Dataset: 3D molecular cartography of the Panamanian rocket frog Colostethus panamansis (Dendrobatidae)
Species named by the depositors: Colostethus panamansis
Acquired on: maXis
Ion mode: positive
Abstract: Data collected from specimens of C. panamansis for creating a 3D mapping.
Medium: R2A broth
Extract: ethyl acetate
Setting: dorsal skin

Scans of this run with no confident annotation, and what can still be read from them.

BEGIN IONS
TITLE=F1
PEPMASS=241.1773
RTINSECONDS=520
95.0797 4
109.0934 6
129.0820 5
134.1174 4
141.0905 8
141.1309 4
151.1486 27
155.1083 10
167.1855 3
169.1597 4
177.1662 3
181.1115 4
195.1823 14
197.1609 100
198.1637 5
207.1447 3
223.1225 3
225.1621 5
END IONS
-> Formula: undetermined. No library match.

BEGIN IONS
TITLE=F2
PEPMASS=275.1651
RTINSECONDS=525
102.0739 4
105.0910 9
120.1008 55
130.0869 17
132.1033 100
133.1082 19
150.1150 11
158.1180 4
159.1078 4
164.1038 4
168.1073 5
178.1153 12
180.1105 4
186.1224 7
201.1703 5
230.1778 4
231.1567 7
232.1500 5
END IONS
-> Small ions: 120.1008 C5H14NO2+, 105.0910 C5H13O2+. Formula: undetermined. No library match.

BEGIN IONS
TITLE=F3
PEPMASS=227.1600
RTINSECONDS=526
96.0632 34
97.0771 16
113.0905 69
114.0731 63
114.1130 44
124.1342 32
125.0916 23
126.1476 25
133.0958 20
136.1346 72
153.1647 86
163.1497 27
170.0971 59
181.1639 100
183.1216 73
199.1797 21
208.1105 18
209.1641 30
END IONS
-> Small ions: 163.1497 C12H19+, 153.1647 C11H21+, 97.0771 C5H9N2+. Formula: undetermined. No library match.

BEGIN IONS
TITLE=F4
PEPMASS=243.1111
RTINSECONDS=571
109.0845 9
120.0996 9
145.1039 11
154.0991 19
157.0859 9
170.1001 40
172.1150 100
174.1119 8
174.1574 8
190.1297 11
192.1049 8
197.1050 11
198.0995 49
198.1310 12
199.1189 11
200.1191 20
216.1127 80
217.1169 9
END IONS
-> Losses from the precursor: CH2O2 to 197.1050. Formula: undetermined. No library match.

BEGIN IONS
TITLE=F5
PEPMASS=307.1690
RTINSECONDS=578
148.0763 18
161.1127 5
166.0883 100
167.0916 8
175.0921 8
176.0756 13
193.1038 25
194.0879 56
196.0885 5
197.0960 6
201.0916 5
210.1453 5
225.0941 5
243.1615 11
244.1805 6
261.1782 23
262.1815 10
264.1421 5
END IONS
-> Formula candidates: C13H27N2O4S+, score 0.11. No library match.

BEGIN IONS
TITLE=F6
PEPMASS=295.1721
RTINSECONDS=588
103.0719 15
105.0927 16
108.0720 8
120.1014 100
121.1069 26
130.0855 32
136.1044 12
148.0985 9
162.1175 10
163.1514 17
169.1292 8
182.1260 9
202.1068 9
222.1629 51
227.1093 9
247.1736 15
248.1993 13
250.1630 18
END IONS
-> Small ions: 120.1014 C5H14NO2+, 105.0927 C5H13O2+. Formula: undetermined. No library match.

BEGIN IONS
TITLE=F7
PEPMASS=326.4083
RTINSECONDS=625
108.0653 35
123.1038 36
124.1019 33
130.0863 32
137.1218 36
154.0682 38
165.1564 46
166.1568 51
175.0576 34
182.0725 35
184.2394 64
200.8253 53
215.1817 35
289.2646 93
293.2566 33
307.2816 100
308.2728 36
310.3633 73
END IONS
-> Small ions: 108.0653 C3H10NO3+. Formula: undetermined. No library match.

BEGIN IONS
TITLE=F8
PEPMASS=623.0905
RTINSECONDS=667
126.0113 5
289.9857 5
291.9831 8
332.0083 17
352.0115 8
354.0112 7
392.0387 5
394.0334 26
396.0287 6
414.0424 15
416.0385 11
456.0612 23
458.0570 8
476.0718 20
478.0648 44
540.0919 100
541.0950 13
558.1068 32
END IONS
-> Formula candidates: C23H27O18S+, score 0.10. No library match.
